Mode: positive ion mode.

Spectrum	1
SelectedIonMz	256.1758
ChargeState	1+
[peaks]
84.9597 / 6
89.0598 / 100 [C4H9O2+ (piece *CCOCCO)]
90.0631 / 4
105.0334 / 4
133.0859 / 60 [C6H13O3+ (piece *CCOCCOCCO)]
134.0893 / 5
140.0681 / 4
151.0968 / 6 [C6H15O4+ (piece *OCCOCCOCCO)]
177.1121 / 9 [C8H17O4+ (piece *CCOCCOCCOCCO)]
187.0279 / 4
195.1229 / 5 [C8H19O5+ (piece *OCCOCCOCCOCCO)]
232.9285 / 6
239.1489 / 60 [C10H23O6+]
240.1523 / 8
Result: [M+NH4]+ of C10H22O6, probably pentaethylene glycol, OCCOCCOCCOCCOCCO. Class: Organooxygen compounds. Estimated probability 0.89. It comes off at 1.0 min.
Structure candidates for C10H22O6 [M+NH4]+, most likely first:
pentaethylene glycol, OCCOCCOCCOCCOCCO 89%
none of these 11%

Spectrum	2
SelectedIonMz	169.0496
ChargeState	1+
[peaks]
81.0337 / 6 [C5H5O+]
84.9598 / 3
95.0856 / 4
109.0285 / 33 [C6H5O2+]
111.0075 / 3
111.0441 / 4
123.0803 / 5
125.0597 / 6 [C7H9O2+]
126.0311 / 18 [C6H6O3+•]
141.0546 / 100 [C7H9O3+]
142.0581 / 9
154.0261 / 9
155.0342 / 3
169.0496 / 65 [C8H9O4+ (precursor)]
Result: Likely formula C8H8O4 ([M+H]+, ion C8H9O4+). Estimated probability 0.82. It comes off at 1.0 min.
Structure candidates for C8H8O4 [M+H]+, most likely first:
2,6-Dimethoxyquinone, COC1=CC(=O)C=C(OC)C1=O 30%
2,5-Dimethoxy-1,4-benzoquinone, COC1=CC(=O)C(OC)=CC1=O 17%
4,5-dimethoxycyclohexa-3,5-diene-1,2-dione, COC1=CC(=O)C(=O)C=C1OC 9%
3,5-dimethoxycyclohexa-3,5-diene-1,2-dione, COC1=CC(=O)C(=O)C(OC)=C1 5%
none of these 39%

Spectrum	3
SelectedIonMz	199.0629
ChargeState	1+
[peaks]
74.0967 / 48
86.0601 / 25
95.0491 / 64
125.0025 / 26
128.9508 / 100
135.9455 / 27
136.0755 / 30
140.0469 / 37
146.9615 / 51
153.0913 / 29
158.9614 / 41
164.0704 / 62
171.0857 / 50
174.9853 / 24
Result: Fragments with one fitting formula: 86.0601 C4H8NO+. No formula scored well. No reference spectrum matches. It comes off at 1.0 min.

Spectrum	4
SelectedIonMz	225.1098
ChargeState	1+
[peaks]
113.9638 / 2
155.9748 / 3
165.0549 / 2
177.9568 / 2
182.0264 / 1
183.0992 / 19 [C8H16NaO3+]
184.1024 / 3
184.9693 / 2
185.0647 / 1
194.0698 / 2
200.9723 / 2
207.0985 / 4 [C10H16NaO3+]
207.1389 / 1
225.1099 / 100 [C10H18NaO4+ (precursor)]
Result: Likely formula C10H18O4 ([M+Na]+, ion C10H18NaO4+). A better scan would help confirm this. Estimated probability 0.78. It comes off at 1.0 min.

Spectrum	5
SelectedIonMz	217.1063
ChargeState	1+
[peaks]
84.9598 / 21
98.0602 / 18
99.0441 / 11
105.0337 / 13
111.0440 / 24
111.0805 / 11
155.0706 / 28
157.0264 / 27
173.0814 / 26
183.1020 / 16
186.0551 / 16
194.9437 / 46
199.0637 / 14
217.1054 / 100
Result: Fragments with one fitting formula: 155.0706 C8H11O3+. No formula scored well. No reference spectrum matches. It comes off at 1.1 min.

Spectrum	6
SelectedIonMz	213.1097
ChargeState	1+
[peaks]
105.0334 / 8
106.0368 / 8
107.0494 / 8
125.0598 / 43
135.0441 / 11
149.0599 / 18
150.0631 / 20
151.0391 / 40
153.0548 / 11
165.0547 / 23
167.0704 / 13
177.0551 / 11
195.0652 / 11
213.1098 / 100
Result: Ion formula probably C9H18NaO4+. The call may need more than this one scan. Some main peaks are unassigned, so the spectrum may be mixed. It comes off at 1.1 min.

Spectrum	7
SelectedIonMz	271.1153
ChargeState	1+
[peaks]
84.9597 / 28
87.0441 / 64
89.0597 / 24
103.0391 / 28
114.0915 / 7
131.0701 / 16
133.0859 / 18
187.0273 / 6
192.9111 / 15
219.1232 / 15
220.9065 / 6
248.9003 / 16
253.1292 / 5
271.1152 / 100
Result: Likely magnesium adduct ion: MgC13H20O3Na+. Estimated probability 0.53. It comes off at 1.1 min.

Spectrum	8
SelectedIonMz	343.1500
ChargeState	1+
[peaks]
89.0598 / 4
105.0336 / 73 [C7H5O+]
106.0368 / 4
140.0681 / 7
163.0754 / 100 [C10H11O2+]
164.0789 / 12
181.0492 / 3
183.0992 / 28
184.1028 / 4
Result: Ion formula probably C15H23N2O7+. This ion alone may not settle the call. Estimated probability 0.67. It comes off at 1.1 min.

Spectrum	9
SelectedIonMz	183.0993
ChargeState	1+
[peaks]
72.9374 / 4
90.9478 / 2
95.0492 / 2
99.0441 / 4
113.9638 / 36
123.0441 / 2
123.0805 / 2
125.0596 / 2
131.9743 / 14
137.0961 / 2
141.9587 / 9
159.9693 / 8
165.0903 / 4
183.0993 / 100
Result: Ion formula probably C6H11N6O+. A better scan would help confirm this. It comes off at 1.1 min.

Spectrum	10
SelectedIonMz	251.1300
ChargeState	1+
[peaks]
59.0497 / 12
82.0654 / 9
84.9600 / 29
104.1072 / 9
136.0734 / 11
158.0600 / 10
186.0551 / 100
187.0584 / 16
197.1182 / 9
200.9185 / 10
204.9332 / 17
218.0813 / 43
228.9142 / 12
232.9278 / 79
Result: Fragments with one fitting formula: 82.0654 C5H8N+, 59.0497 C3H7O+. No formula scored well. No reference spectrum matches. It comes off at 1.2 min.

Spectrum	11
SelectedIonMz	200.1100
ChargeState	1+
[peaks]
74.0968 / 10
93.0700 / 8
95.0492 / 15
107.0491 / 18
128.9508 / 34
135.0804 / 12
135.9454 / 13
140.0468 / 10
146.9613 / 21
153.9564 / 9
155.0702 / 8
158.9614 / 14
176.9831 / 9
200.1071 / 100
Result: Fragments with one fitting formula: 93.0700 C7H9+, 74.0968 C4H12N+. No formula scored well. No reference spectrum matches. It comes off at 1.2 min.

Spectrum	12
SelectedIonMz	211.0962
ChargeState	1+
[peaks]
105.0336 / 63 [C7H5O+]
106.0369 / 5
133.1011 / 4
149.0599 / 100 [C9H9O2+]
150.0632 / 12
193.1219 / 3
211.0945 / 9 [C11H15O4+ (precursor)]
Result: Tentatively 2-(2-Hydroxyethoxy)ethyl benzoate, O=C(OCCOCCO)c1ccccc1 or a related isomer (C11H14O4, [M+H]+). Class: Benzene and substituted derivatives. Estimated probability 0.52. It comes off at 1.2 min.
Structure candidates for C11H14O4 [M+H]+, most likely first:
2-(2-Hydroxyethoxy)ethyl benzoate, O=C(OCCOCCO)c1ccccc1 44%
none of these 56%

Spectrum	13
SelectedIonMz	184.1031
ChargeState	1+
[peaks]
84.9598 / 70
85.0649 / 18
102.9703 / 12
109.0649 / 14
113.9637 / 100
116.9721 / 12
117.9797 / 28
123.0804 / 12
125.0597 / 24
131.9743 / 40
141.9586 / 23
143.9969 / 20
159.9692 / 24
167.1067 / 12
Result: No formula scored well. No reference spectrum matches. It comes off at 1.2 min.

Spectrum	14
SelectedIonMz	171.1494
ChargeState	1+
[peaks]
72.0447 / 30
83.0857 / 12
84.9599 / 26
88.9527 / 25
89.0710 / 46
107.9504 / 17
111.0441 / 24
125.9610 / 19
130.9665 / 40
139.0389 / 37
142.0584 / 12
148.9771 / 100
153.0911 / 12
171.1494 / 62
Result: Ion formula probably C9H19N2O+. Some main peaks are unassigned, so the spectrum may be mixed. It comes off at 1.2 min.

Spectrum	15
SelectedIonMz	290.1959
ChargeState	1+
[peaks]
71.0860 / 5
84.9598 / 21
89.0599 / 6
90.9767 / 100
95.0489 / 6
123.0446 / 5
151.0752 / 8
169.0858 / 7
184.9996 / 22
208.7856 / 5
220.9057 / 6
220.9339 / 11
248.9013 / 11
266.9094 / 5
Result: Ion formula probably C14H28NO5+. A better scan would help confirm this. Some main peaks are unassigned, so the spectrum may be mixed. It comes off at 1.2 min.

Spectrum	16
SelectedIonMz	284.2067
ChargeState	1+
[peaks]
89.0598 / 70 [C4H9O2+]
90.0632 / 3
133.0860 / 54 [C6H13O3+]
134.0892 / 4
151.0963 / 5 [C6H15O4+]
177.1124 / 9
195.1227 / 4 [C8H19O5+]
239.1490 / 100 [C10H23O6+]
240.1524 / 14
Result: Tentatively 3,6,9,12,15-Pentaoxaheptadecan-1-ol, CCOCCOCCOCCOCCOCCO (C12H26O6, [M+NH4]+). Estimated probability 0.55. It comes off at 1.2 min.
Structure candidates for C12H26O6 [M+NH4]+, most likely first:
3,6,9,12,15-Pentaoxaheptadecan-1-ol, CCOCCOCCOCCOCCOCCO 55%
none of these 45%

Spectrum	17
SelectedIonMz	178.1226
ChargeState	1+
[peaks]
55.9350 / 4
58.0656 / 17 [C3H8N+]
73.0287 / 11
91.0542 / 10 [C7H7+]
99.0806 / 4 [C6H11O+]
105.0337 / 10 [C7H5O+]
119.0492 / 43 [C8H7O+]
128.9508 / 19
135.9455 / 8
142.0948 / 4
146.9615 / 11
149.0123 / 4
153.9560 / 5
178.1227 / 100 [C11H16NO+ (precursor)]
Result: Likely formula C11H16NO ([M]+, ion C11H16NO+). Estimated probability 0.82. It comes off at 1.2 min.
Structure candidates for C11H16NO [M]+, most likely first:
trimethyl(phenacyl)azanium, C[N+](C)(C)CC(=O)c1ccccc1 51%
none of these 49%

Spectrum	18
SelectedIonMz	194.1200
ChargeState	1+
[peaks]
58.0656 / 13 [C3H8N+]
87.0442 / 12 [C4H7O2+]
89.0598 / 92
107.0491 / 9 [C7H7O+]
133.0859 / 23
133.1011 / 10 [C10H13+]
135.0441 / 40 [C8H7O2+]
135.0803 / 9 [C9H11O+]
141.9703 / 7
142.9776 / 7
149.0122 / 8
149.0595 / 8 [C9H9O2+]
170.9732 / 9
194.1174 / 100 [C11H16NO2+ (precursor)]
Result: Likely formula C11H15NO2 ([M+H]+, ion C11H16NO2+). Estimated probability 0.85. It comes off at 1.2 min.

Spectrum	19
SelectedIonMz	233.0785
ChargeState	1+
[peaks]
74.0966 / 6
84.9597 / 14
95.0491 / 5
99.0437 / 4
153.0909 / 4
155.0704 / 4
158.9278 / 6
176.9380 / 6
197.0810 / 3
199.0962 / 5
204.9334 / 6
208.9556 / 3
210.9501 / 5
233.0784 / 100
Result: Ion formula probably C11H14NaO4+. A better scan would help confirm this. It comes off at 1.2 min.

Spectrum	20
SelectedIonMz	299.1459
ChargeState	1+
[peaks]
87.0442 / 13 [C4H7O2+]
89.0598 / 12 [C4H9O2+]
103.0389 / 5 [C4H7O3+]
131.0702 / 3 [C6H11O3+]
133.0860 / 8 [C6H13O3+]
140.0684 / 4
177.1111 / 1 [C8H17O4+]
207.1223 / 5 [C9H19O5+]
219.1230 / 6 [C10H19O5+]
251.1256 / 1 [C12H20NaO4+]
253.1277 / 6
281.1360 / 6 [C13H22NaO5+]
283.1738 / 5
299.1458 / 100 [C13H24NaO6+ (precursor)]
Result: Likely formula C13H24O6 ([M+Na]+, ion C13H24NaO6+). A better scan would help confirm this. Estimated probability 0.73. It comes off at 1.2 min.

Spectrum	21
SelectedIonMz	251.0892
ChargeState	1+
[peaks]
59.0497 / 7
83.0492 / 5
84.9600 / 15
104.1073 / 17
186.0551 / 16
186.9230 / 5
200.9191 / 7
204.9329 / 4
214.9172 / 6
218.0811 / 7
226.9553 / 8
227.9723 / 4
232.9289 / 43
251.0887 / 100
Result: Ion formula probably C11H16NaO5+. A better scan would help confirm this. It comes off at 1.2 min.

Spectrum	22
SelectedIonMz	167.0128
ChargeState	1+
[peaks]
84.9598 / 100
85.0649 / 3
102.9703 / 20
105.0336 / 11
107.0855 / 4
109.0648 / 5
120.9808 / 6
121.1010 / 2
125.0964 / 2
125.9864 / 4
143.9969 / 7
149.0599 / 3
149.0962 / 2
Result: Reads as inorganic or metal-containing ion. Estimated probability 0.80. It comes off at 1.2 min.

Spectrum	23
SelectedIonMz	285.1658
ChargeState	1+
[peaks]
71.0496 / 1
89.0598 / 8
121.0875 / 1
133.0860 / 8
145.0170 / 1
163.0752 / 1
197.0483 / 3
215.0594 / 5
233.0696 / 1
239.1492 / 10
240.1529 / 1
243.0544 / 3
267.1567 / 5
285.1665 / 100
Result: Fragments with one fitting formula: 89.0598 C4H9O2+, 71.0496 C4H7O+. Often a marker: 89.0598 (polyethylene glycol unit); isomers are possible. Candidate ion formulas, none certain: C10H25N2O7+ (55% of fragment height). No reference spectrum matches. It comes off at 1.3 min.

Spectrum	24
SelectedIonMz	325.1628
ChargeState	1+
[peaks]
83.8801 / 3
87.0439 / 7 [C4H7O2+]
228.0215 / 4
325.1620 / 100 [C15H26NaO6+ (precursor)]
Result: The ion is C15H26NaO6+. A better scan would help confirm this. Estimated probability 0.91. It comes off at 1.3 min.

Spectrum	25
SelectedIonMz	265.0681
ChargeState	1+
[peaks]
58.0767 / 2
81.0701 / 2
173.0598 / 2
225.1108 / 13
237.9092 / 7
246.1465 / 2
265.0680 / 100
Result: The ion is C11H14NaO6+. This ion alone may not settle the call. It comes off at 1.3 min.

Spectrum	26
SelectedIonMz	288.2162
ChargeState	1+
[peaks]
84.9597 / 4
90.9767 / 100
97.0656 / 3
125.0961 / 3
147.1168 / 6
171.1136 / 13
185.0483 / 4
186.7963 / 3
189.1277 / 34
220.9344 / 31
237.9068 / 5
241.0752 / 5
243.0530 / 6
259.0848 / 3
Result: Ion formula probably C15H30NO4+. A better scan would help confirm this. Some main peaks are unassigned, so the spectrum may be mixed. It comes off at 1.3 min.

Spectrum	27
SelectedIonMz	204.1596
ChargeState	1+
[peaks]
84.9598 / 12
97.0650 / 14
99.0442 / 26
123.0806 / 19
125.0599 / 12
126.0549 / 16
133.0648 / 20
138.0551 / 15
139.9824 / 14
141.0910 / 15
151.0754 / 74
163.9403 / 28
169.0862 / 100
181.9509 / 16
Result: Ion formula probably C10H22NO3+. Some main peaks are unassigned, so the spectrum may be mixed. It comes off at 1.3 min.

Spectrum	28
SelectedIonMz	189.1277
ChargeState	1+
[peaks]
84.9598 / 14
99.0442 / 29
105.0700 / 20 [C8H9+]
119.0854 / 10 [C9H11+]
127.0753 / 12
137.0599 / 46
145.1014 / 22 [C11H13+]
147.1169 / 100 [C11H15+]
148.1205 / 14
155.0703 / 23
156.0929 / 15 [C12H12+•]
171.1167 / 40 [C13H15+]
173.0810 / 67
189.1274 / 44 [C13H17O+ (precursor)]
Result: Ion formula probably C13H17O+. Estimated probability 0.78. It comes off at 1.3 min.

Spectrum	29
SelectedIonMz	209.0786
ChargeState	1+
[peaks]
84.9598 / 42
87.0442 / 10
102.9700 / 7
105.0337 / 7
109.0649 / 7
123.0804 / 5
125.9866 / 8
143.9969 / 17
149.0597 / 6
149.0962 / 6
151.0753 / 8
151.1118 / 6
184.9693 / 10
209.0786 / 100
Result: The ion is C9H14NaO4+. This ion alone may not settle the call. It comes off at 1.3 min.

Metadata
Organism: Homo sapiens
MS platform: Q Exactive
Extract: ethanol-water (9:1)
Time: day 5
Material: arm skin swab
Method: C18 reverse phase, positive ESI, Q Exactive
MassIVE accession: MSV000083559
